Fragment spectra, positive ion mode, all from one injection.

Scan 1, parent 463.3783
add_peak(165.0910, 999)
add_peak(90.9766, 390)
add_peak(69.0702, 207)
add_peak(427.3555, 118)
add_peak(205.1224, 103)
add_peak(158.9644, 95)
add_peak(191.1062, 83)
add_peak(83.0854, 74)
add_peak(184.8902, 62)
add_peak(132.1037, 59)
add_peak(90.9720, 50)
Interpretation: [M+H]+ of C29H50O4; a weak lead is Cc1c(C)c2c(c(C)c1O)CCC(C)(CCCC(C)CCCC(C)(O)CCCC(C)(C)O)O2 or something close to it. Class: Prenol lipids. RT 8.0 min.
Peak formulas, by exact mass: m/z 427.3555 C29H47O2+ (loss of 2 H2O) | m/z 205.1224 C13H17O2+ | m/z 191.1062 C12H15O2+ | m/z 165.0910 C10H13O2+ | m/z 83.0854 C6H11+ | m/z 69.0702 C5H9+
Chance of each structure for C29H50O4 [M+H]+: Cc1c(C)c2c(c(C)c1O)CCC(C)(CCCC(C)CCCC(C)(O)CCCC(C)(C)O)O2 (0.34) | CC1=C(C)C(=O)C(CCC(C)(O)CCCC(C)CCCC(C)CCCC(C)CO)=C(C)C1=O (0.06) | Cc1c(C)c2c(c(C)c1O)CCC(C)(CCCC(C)CC(O)CC(C)CCCC(C)(C)O)O2 (0.06) | not listed (0.54)

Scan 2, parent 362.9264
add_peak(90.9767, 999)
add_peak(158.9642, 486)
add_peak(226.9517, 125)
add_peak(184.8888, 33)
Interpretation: Likely inorganic or metal-containing ion. RT 8.1 min.

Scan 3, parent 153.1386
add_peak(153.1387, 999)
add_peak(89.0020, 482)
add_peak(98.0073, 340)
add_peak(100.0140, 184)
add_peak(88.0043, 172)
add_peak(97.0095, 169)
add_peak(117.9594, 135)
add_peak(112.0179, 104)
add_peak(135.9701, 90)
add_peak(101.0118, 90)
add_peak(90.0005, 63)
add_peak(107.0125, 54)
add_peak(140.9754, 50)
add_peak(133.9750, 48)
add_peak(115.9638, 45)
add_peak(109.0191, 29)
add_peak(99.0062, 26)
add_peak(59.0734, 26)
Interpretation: Best ion formula, uncertain: C9H17N2+. This ion alone may not settle the call. Much of the strong signal is not assigned to this ion. RT 8.1 min.
